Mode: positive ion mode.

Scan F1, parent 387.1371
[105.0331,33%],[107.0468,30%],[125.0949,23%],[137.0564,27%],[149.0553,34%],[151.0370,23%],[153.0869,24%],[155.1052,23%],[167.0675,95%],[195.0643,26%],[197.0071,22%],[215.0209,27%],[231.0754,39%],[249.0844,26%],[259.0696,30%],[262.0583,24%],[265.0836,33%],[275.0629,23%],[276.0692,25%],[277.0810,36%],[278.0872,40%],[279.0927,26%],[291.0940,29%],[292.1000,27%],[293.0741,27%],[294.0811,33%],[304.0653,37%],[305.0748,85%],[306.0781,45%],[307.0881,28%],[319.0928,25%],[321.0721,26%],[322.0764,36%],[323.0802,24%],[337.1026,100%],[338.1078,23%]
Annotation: Tentative formulas, best first: C14H24N2NaO9+ (score 0.17, explains 100%). tR 4.2 min.

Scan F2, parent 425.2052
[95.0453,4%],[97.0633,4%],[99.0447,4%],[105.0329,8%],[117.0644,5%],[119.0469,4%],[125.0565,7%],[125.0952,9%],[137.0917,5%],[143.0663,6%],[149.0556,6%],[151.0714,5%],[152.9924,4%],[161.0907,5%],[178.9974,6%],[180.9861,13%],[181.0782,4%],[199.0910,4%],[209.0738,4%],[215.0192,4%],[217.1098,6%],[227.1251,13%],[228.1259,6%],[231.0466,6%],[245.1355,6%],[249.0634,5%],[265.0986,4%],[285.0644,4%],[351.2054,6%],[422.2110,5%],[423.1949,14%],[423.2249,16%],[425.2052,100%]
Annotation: Precursor loses C2H2O3 to 351.2054. Small ions: 161.0907 C6H13N2O3+, 117.0644 C4H9N2O2+. tR 4.4 min.

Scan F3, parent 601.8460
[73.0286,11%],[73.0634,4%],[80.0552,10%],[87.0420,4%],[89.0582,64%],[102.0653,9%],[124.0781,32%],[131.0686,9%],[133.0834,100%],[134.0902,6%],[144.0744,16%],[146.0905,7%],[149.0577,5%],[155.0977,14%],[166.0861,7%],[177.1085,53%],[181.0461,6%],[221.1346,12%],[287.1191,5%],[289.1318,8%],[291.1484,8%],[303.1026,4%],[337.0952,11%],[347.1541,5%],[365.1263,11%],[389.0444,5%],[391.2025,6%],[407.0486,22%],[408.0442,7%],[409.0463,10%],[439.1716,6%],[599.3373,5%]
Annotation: Small ions: 89.0582 C4H9O2+, 73.0286 C3H5O2+. tR 4.1 min.

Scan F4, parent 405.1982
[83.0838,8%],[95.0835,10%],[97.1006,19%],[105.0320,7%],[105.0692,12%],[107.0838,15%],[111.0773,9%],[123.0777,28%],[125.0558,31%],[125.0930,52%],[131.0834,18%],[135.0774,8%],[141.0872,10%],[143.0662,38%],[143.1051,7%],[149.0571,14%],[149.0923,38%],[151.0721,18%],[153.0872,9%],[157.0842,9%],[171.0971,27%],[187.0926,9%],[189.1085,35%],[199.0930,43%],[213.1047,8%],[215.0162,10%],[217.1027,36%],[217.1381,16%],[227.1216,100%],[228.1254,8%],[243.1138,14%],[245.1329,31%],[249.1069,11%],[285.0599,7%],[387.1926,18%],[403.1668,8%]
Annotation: Small ions: 97.1006 C7H13+, 83.0838 C6H11+. tR 4.4 min.

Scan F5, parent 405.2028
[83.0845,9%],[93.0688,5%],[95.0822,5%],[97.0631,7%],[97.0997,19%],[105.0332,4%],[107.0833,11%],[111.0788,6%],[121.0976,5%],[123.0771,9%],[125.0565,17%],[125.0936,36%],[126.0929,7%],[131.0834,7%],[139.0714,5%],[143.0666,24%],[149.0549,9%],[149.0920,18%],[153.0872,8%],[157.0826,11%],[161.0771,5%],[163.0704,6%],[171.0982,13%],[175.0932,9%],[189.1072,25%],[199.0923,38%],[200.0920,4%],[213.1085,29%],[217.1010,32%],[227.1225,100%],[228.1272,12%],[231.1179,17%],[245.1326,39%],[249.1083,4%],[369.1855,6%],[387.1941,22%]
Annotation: Precursor loses H2O to 387.1941. Small ions: 97.0997 C7H13+, 83.0845 C6H11+. tR 4.4 min.

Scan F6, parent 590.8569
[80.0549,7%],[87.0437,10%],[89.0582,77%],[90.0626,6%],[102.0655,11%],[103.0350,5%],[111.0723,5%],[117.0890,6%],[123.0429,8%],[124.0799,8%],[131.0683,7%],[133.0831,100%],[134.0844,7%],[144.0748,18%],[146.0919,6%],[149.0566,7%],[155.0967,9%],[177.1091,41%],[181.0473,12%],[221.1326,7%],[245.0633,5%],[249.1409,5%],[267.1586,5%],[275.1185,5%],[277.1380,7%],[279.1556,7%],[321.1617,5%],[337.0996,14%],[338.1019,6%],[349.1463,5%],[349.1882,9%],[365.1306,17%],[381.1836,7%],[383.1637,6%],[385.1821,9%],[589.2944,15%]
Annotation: Small ions: 89.0582 C4H9O2+, 87.0437 C4H7O2+. tR 4.1 min.

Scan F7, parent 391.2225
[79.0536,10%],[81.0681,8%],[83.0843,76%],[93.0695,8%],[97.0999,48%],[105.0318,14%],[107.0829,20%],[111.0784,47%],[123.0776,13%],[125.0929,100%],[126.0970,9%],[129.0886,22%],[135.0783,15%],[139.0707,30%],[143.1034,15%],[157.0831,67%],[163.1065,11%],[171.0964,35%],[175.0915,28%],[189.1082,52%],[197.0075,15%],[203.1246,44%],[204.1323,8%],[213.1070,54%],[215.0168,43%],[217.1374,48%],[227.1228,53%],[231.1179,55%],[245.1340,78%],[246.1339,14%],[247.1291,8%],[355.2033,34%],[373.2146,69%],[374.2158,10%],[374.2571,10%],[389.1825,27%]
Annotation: Tentative composition C19H32N2NaO5+. Another ion of the same compound would help confirm this. tR 4.4 min.
Peaks: 83.0843 C6H11+; 97.0999 C7H13+; 111.0784 C5H12NaO+; 125.0929 C6H14NaO+; 139.0707 C3H11N2O4+; 157.0831 C6H14NaO3+; 163.1065 C6H15N2O3+; 245.1340 C10H22NaO5+; 373.2146 C19H30N2NaO4+ loss of H2O

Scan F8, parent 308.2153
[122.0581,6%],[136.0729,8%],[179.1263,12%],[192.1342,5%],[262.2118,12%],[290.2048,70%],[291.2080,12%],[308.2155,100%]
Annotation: Precursor loses H2O to 290.2048, CH2O2 to 262.2118. tR 4.2 min.

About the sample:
Species: Homo sapiens
Mass spectrometer: maXis
Study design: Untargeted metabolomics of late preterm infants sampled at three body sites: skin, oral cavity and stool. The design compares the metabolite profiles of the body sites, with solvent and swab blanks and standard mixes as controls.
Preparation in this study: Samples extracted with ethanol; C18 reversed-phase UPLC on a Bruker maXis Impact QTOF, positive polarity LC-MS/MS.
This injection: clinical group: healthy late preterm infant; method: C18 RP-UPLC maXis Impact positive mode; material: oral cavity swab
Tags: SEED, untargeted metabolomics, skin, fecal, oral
